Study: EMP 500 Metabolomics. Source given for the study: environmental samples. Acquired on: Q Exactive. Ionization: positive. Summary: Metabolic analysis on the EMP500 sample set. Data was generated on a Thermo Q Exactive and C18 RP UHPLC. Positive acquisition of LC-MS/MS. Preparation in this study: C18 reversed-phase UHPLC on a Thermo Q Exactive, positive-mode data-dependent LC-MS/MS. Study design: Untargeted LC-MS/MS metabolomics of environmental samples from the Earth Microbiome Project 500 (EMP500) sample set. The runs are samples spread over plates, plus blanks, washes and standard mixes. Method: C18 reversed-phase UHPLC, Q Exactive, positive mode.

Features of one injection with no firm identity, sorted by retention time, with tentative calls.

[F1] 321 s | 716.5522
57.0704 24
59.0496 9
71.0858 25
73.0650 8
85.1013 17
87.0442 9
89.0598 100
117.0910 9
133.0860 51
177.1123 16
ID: [M+NH4]+ of C36H74O12; a weak lead is CCCCCCCCCCCCCCOCCOCCOCCOCCOCCOCCOCCOCCOCCOCCOCCO or something close to it. Class: Organooxygen compounds.
Structure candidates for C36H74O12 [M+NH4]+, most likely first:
56% CCCCCCCCCCCCCCOCCOCCOCCOCCOCCOCCOCCOCCOCCOCCOCCO
44% not listed
Peak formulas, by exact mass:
57.0704 = C4H9+
59.0496 = C3H7O+
71.0858 = C5H11+
73.0650 = C4H9O+
85.1013 = C6H13+
87.0442 = C4H7O2+
89.0598 = C4H9O2+
117.0910 = C6H13O2+
133.0860 = C6H13O3+
177.1123 = C8H17O4+

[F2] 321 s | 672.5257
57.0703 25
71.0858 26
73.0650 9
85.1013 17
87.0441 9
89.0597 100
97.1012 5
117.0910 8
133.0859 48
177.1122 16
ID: [M+NH4]+ of C34H70O11; a weak lead is CCCCCCCCCCCCCCOCCOCCOCCOCCOCCOCCOCCOCCOCCOCCO or something close to it. Class: Organooxygen compounds.
Structure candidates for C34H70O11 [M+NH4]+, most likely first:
59% CCCCCCCCCCCCCCOCCOCCOCCOCCOCCOCCOCCOCCOCCOCCO
41% not listed
Peak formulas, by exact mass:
57.0703 = C4H9+
71.0858 = C5H11+
73.0650 = C4H9O+
85.1013 = C6H13+
87.0441 = C4H7O2+
89.0597 = C4H9O2+
97.1012 = C7H13+
117.0910 = C6H13O2+
133.0859 = C6H13O3+
177.1122 = C8H17O4+

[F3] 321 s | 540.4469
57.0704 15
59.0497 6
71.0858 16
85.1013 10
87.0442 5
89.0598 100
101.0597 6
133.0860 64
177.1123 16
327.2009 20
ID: [M+NH4]+ of C28H58O8; a weak lead is CCCCCCCCCCCCCCOCCOCCOCCOCCOCCOCCOCCO or something close to it. Class: Organooxygen compounds.
Structure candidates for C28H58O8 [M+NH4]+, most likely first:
58% CCCCCCCCCCCCCCOCCOCCOCCOCCOCCOCCOCCO
42% not listed
Peak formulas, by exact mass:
57.0704 = C4H9+
59.0497 = C3H7O+
71.0858 = C5H11+
85.1013 = C6H13+
87.0442 = C4H7O2+
101.0597 = C5H9O2+
327.2009 = C14H31O8+

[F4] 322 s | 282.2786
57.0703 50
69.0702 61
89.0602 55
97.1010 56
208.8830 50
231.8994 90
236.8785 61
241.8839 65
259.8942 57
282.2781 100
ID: Ion formula probably C18H36NO+.
Peak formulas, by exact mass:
57.0703 = C4H9+
69.0702 = C5H9+
97.1010 = C7H13+
282.2781 = precursor

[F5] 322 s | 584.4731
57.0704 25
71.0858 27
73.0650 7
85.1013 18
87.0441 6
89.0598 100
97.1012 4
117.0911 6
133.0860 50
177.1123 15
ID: [M+NH4]+ of C30H62O9; a weak lead is CCCCCCCCCCCCCCOCCOCCOCCOCCOCCOCCOCCOCCO or something close to it. Class: Organooxygen compounds.
Structure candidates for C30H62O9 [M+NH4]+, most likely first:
50% CCCCCCCCCCCCCCOCCOCCOCCOCCOCCOCCOCCOCCO
50% not listed
Peak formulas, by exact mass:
57.0704 = C4H9+
71.0858 = C5H11+
73.0650 = C4H9O+
85.1013 = C6H13+
87.0441 = C4H7O2+
89.0598 = C4H9O2+
97.1012 = C7H13+
117.0911 = C6H13O2+
133.0860 = C6H13O3+
177.1123 = C8H17O4+

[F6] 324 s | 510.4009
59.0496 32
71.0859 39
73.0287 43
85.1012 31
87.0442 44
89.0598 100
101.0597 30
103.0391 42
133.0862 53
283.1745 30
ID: Ion formula probably C26H56NO8+.
Peak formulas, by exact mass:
59.0496 = C3H7O+
71.0859 = C5H11+
73.0287 = C3H5O2+
85.1012 = C6H13+
87.0442 = C4H7O2+
89.0598 = C4H9O2+
101.0597 = C5H9O2+
103.0391 = C4H7O3+
133.0862 = C6H13O3+
283.1745 = C12H27O7+

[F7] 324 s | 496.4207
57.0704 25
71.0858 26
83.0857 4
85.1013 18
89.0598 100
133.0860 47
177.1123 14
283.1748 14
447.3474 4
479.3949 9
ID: [M+NH4]+ of C26H54O7; a weak lead is 3,6,9,12,15,18-Hexaoxadotriacontan-1-ol, CCCCCCCCCCCCCCOCCOCCOCCOCCOCCOCCO or something close to it. Class: Organooxygen compounds.
Structure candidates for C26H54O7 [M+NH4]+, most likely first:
58% 3,6,9,12,15,18-Hexaoxadotriacontan-1-ol, CCCCCCCCCCCCCCOCCOCCOCCOCCOCCOCCO
42% not listed
Peak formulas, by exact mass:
57.0704 = C4H9+
71.0858 = C5H11+
83.0857 = C6H11+
85.1013 = C6H13+
283.1748 = C12H27O7+
479.3949 = C26H55O7+

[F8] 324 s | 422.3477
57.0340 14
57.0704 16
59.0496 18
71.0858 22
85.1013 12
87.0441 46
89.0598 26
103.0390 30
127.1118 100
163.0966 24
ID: C22H48NO6+; most likely C22H44O6 as [M+NH4]+. No structure assigned.
Peak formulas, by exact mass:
57.0340 = C3H5O+
57.0704 = C4H9+
59.0496 = C3H7O+
71.0858 = C5H11+
85.1013 = C6H13+
87.0441 = C4H7O2+
103.0390 = C4H7O3+
127.1118 = C8H15O+
163.0966 = C7H15O4+

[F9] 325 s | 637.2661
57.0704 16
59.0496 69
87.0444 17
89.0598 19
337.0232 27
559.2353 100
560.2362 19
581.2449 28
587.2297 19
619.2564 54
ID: Ion formula probably C36H37N4O7+. Class: Tetrapyrroles and derivatives.
Peak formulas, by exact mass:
57.0704 = C4H9+
59.0496 = C3H7O+
87.0444 = C4H7O2+
559.2353 = C34H31N4O4+
587.2297 = C35H31N4O5+
619.2564 = C36H35N4O6+

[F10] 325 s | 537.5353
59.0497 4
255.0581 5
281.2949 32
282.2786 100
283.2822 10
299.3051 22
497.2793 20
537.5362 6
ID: [M+H]+ of C34H68N2O2; a weak lead is N-[2-(hexadecanoylamino)ethyl]hexadecanamide, CCCCCCCCCCCCCCCC(=O)NCCNC(=O)CCCCCCCCCCCCCCC or something close to it. Class: Fatty Acyls.
Structure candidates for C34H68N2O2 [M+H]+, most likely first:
67% N-[2-(hexadecanoylamino)ethyl]hexadecanamide, CCCCCCCCCCCCCCCC(=O)NCCNC(=O)CCCCCCCCCCCCCCC
33% not listed
Peak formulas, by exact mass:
59.0497 = C3H7O+
281.2949 = C18H37N2+
282.2786 = C18H36NO+
299.3051 = C18H39N2O+
537.5362 = precursor

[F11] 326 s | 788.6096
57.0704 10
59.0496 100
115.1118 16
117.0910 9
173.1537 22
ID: C40H86NO13+; most likely C40H82O13 as [M+NH4]+. No structure assigned.
Structure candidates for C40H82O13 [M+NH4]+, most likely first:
40% CCCCOCC(C)OCC(C)OCC(C)OCC(C)OCC(C)OCC(C)OCC(C)OCC(C)OCC(C)OCC(C)OCC(C)OCC(C)O
26% CCCCOC(C)COC(C)COC(C)COC(C)COC(C)COC(C)COC(C)COC(C)COC(C)COC(C)COC(C)COC(C)CO
34% not listed
Peak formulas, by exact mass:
57.0704 = C4H9+
59.0496 = C3H7O+
115.1118 = C7H15O+
117.0910 = C6H13O2+
173.1537 = C10H21O2+

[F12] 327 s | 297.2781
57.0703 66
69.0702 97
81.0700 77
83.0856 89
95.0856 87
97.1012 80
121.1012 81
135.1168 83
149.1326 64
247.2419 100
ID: Tentatively the lipid FA 18:1 methyl ester (C19H36O2, [M+H]+).
Peak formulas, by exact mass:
57.0703 = C4H9+
69.0702 = C5H9+
81.0700 = C6H9+
83.0856 = C6H11+
95.0856 = C7H11+
97.1012 = C7H13+
121.1012 = C9H13+
135.1168 = C10H15+
149.1326 = C11H17+
247.2419 = C18H31+

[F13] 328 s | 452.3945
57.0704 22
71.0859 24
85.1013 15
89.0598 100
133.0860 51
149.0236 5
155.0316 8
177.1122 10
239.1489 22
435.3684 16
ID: [M+NH4]+ of C24H50O6; a weak lead is CCCCCCCCCCCCCCOCCOCCOCCOCCOCCO or something close to it.
Structure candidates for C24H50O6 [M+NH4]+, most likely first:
55% CCCCCCCCCCCCCCOCCOCCOCCOCCOCCO
45% not listed
Peak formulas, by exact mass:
57.0704 = C4H9+
71.0859 = C5H11+
85.1013 = C6H13+
239.1489 = C10H23O6+
435.3684 = C24H51O6+

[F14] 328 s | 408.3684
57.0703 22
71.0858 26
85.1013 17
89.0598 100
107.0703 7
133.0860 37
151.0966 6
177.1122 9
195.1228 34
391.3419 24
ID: [M+NH4]+ of C22H46O5; a weak lead is 2-[2-[2-(2-tetradecoxyethoxy)ethoxy]ethoxy]ethanol, CCCCCCCCCCCCCCOCCOCCOCCOCCO or something close to it.
Structure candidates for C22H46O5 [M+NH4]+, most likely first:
69% 2-[2-[2-(2-tetradecoxyethoxy)ethoxy]ethoxy]ethanol, CCCCCCCCCCCCCCOCCOCCOCCOCCO
31% not listed
Peak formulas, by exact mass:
57.0703 = C4H9+
71.0858 = C5H11+
85.1013 = C6H13+
107.0703 = C4H11O3+
151.0966 = C6H15O4+
195.1228 = C8H19O5+
391.3419 = C22H47O5+

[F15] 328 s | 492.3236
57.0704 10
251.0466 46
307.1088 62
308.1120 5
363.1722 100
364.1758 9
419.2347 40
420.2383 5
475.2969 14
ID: [M+NH4]+ of C28H43O4P; best candidate, uncertain: bis(2,4-ditert-butylphenyl) hydrogen phosphate, CC(C)(C)c1ccc(OP(=O)(O)Oc2ccc(C(C)(C)C)cc2C(C)(C)C)c(C(C)(C)C)c1. Class: Organic phosphoric acids and derivatives.
Structure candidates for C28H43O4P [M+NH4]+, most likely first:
64% bis(2,4-ditert-butylphenyl) hydrogen phosphate, CC(C)(C)c1ccc(OP(=O)(O)Oc2ccc(C(C)(C)C)cc2C(C)(C)C)c(C(C)(C)C)c1
4% bis(2,6-ditert-butylphenyl) hydrogen phosphate, CC(C)(C)c1cccc(C(C)(C)C)c1OP(=O)(O)Oc1c(C(C)(C)C)cccc1C(C)(C)C
3% bis(3,5-ditert-butylphenyl) hydrogen phosphate, CC(C)(C)c1cc(OP(=O)(O)Oc2cc(C(C)(C)C)cc(C(C)(C)C)c2)cc(C(C)(C)C)c1
29% not listed
Peak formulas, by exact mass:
57.0704 = C4H9+
251.0466 = C12H12O4P+
307.1088 = C16H20O4P+
363.1722 = C20H28O4P+
419.2347 = C24H36O4P+
475.2969 = C28H44O4P+

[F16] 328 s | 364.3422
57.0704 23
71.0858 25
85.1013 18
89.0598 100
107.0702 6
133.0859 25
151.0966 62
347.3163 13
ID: [M+NH4]+ of C20H42O4; a weak lead is 2-[2-(2-tetradecoxyethoxy)ethoxy]ethanol, CCCCCCCCCCCCCCOCCOCCOCCO or something close to it. Class: Organooxygen compounds.
Structure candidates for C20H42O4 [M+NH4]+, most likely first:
60% 2-[2-(2-tetradecoxyethoxy)ethoxy]ethanol, CCCCCCCCCCCCCCOCCOCCOCCO
40% not listed
Peak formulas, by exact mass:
57.0704 = C4H9+
71.0858 = C5H11+
85.1013 = C6H13+
107.0702 = C4H11O3+
151.0966 = C6H15O4+
347.3163 = C20H43O4+

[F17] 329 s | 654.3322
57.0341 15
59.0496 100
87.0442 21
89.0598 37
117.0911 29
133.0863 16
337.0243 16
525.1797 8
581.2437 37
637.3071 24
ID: [M+NH4]+ of C33H50O8P2; best candidate, uncertain: CC(C)(C)c1ccc(OP2(=O)OCC3(CO2)COP(=O)(Oc2ccc(C(C)(C)C)cc2C(C)(C)C)OC3)c(C(C)(C)C)c1. A better scan would help confirm this.
Structure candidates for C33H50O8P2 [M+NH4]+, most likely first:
60% CC(C)(C)c1ccc(OP2(=O)OCC3(CO2)COP(=O)(Oc2ccc(C(C)(C)C)cc2C(C)(C)C)OC3)c(C(C)(C)C)c1
40% not listed
Peak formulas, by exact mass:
57.0341 = C3H5O+
59.0496 = C3H7O+
87.0442 = C4H7O2+
117.0911 = C6H13O2+
337.0243 = C11H15O8P2+
525.1797 = C25H35O8P2+
581.2437 = C29H43O8P2+
637.3071 = C33H51O8P2+

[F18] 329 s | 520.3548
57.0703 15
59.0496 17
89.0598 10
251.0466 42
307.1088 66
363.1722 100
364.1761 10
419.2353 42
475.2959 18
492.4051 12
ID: [M+NH4]+ of C30H47O4P; best candidate, uncertain: bis(2,4-ditert-butylphenyl) ethyl phosphate, CCOP(=O)(Oc1ccc(C(C)(C)C)cc1C(C)(C)C)Oc1ccc(C(C)(C)C)cc1C(C)(C)C.
Structure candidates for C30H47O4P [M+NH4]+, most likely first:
64% bis(2,4-ditert-butylphenyl) ethyl phosphate, CCOP(=O)(Oc1ccc(C(C)(C)C)cc1C(C)(C)C)Oc1ccc(C(C)(C)C)cc1C(C)(C)C
36% not listed
Peak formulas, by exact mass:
57.0703 = C4H9+
59.0496 = C3H7O+
251.0466 = C12H12O4P+
307.1088 = C16H20O4P+
363.1722 = C20H28O4P+
419.2353 = C24H36O4P+
475.2959 = C28H44O4P+

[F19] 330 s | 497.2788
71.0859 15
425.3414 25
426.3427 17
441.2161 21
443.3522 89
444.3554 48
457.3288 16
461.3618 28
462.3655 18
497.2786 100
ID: Ion formula probably C24H41N4O5S+. A better scan would help confirm this. Some main peaks are unassigned, so the spectrum may be mixed.

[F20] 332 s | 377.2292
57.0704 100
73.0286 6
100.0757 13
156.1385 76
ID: Ion formula probably C20H34NaO5+. Another ion of the same compound would help confirm this.
Peak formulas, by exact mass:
57.0704 = C4H9+
73.0286 = C3H5O2+

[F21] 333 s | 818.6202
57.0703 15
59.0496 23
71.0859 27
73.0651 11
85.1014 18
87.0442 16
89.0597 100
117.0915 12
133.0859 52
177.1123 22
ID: [M+NH4]+ of C41H84O14; a weak lead is CCCCCCCCCCCCCCCOCCOCCOCCOCCOCCOCCOCCOCCOCCOCCOCCOCCOCCO or something close to it. Class: Organooxygen compounds.
Structure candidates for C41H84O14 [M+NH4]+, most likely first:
51% CCCCCCCCCCCCCCCOCCOCCOCCOCCOCCOCCOCCOCCOCCOCCOCCOCCOCCO
49% not listed
Peak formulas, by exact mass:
57.0703 = C4H9+
59.0496 = C3H7O+
71.0859 = C5H11+
73.0651 = C4H9O+
85.1014 = C6H13+
87.0442 = C4H7O2+
89.0597 = C4H9O2+
117.0915 = C6H13O2+
133.0859 = C6H13O3+
177.1123 = C8H17O4+

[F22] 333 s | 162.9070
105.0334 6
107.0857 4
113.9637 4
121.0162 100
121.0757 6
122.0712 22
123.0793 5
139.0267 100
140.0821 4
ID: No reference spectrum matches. Formula: undetermined.

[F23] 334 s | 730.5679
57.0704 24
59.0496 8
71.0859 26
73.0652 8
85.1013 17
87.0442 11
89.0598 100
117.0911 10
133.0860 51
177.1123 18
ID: [M+NH4]+ of C37H76O12; a weak lead is CCCCCCCCCCCCCCCOCCOCCOCCOCCOCCOCCOCCOCCOCCOCCOCCO or something close to it.
Structure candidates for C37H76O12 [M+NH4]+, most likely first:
51% CCCCCCCCCCCCCCCOCCOCCOCCOCCOCCOCCOCCOCCOCCOCCOCCO
49% not listed
Peak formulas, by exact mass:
57.0704 = C4H9+
59.0496 = C3H7O+
71.0859 = C5H11+
73.0652 = C4H9O+
85.1013 = C6H13+
87.0442 = C4H7O2+
89.0598 = C4H9O2+
117.0911 = C6H13O2+
133.0860 = C6H13O3+
177.1123 = C8H17O4+

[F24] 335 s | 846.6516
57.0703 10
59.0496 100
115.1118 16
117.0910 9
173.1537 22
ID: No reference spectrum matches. Formula: undetermined. By mass alone: 173.1537 C10H21O2+, 117.0910 C6H13O2+, 115.1118 C7H15O+, 59.0496 C3H7O+, 57.0703 C4H9+.

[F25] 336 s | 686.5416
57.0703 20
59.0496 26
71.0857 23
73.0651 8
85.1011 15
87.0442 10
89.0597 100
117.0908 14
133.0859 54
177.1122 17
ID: [M+NH4]+ of C35H72O11; a weak lead is CCCCCCCCCCCCCCCOCCOCCOCCOCCOCCOCCOCCOCCOCCOCCO or something close to it.
Structure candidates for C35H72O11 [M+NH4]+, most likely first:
40% CCCCCCCCCCCCCCCOCCOCCOCCOCCOCCOCCOCCOCCOCCOCCO
60% not listed
Peak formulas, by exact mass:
57.0703 = C4H9+
59.0496 = C3H7O+
71.0857 = C5H11+
73.0651 = C4H9O+
85.1011 = C6H13+
87.0442 = C4H7O2+
89.0597 = C4H9O2+
117.0908 = C6H13O2+
133.0859 = C6H13O3+
177.1122 = C8H17O4+

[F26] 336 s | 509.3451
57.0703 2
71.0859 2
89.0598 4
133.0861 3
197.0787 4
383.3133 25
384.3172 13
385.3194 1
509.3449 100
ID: Ion formula probably C27H50NaO7+.
Peak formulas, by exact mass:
57.0703 = C4H9+
71.0859 = C5H11+
197.0787 = C8H14NaO4+
383.3133 = C21H44NaO4+
509.3449 = precursor

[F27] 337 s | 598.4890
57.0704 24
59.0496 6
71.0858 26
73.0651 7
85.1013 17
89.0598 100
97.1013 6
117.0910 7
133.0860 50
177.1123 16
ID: [M+NH4]+ of C31H64O9; a weak lead is CCCCCCCCCCCCCCCOCCOCCOCCOCCOCCOCCOCCOCCO or something close to it. Class: Organooxygen compounds.
Structure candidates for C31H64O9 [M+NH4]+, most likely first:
64% CCCCCCCCCCCCCCCOCCOCCOCCOCCOCCOCCOCCOCCO
36% not listed
Peak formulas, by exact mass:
57.0704 = C4H9+
59.0496 = C3H7O+
71.0858 = C5H11+
73.0651 = C4H9O+
85.1013 = C6H13+
97.1013 = C7H13+
117.0910 = C6H13O2+

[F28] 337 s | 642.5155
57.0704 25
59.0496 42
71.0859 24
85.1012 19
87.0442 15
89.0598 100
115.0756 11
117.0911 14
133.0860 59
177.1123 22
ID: [M+NH4]+ of C33H68O10; a weak lead is CCCCCCCCCCCCCCCOCCOCCOCCOCCOCCOCCOCCOCCOCCO or something close to it. Class: Organooxygen compounds.
Structure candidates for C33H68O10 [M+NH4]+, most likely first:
56% CCCCCCCCCCCCCCCOCCOCCOCCOCCOCCOCCOCCOCCOCCO
44% not listed
Peak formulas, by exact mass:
57.0704 = C4H9+
59.0496 = C3H7O+
71.0859 = C5H11+
85.1012 = C6H13+
87.0442 = C4H7O2+
89.0598 = C4H9O2+
115.0756 = C6H11O2+
117.0911 = C6H13O2+
133.0860 = C6H13O3+
177.1123 = C8H17O4+

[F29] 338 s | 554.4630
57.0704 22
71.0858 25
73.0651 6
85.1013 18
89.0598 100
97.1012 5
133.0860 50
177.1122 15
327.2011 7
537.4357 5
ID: [M+NH4]+ of C29H60O8; a weak lead is CCCCCCCCCCCCCCCOCCOCCOCCOCCOCCOCCOCCO or something close to it. Class: Organooxygen compounds.
Structure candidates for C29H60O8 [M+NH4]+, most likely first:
65% CCCCCCCCCCCCCCCOCCOCCOCCOCCOCCOCCOCCO
35% not listed
Peak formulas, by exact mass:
57.0704 = C4H9+
71.0858 = C5H11+
73.0651 = C4H9O+
85.1013 = C6H13+
97.1012 = C7H13+
327.2011 = C14H31O8+
537.4357 = C29H61O8+

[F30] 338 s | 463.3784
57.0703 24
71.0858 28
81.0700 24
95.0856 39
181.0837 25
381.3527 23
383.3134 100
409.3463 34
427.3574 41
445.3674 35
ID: Ion formula probably C29H51O4+.
Peak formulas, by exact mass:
57.0703 = C4H9+
71.0858 = C5H11+
81.0700 = C6H9+
95.0856 = C7H11+
381.3527 = C28H45+
409.3463 = C29H45O+
427.3574 = C29H47O2+
445.3674 = C29H49O3+
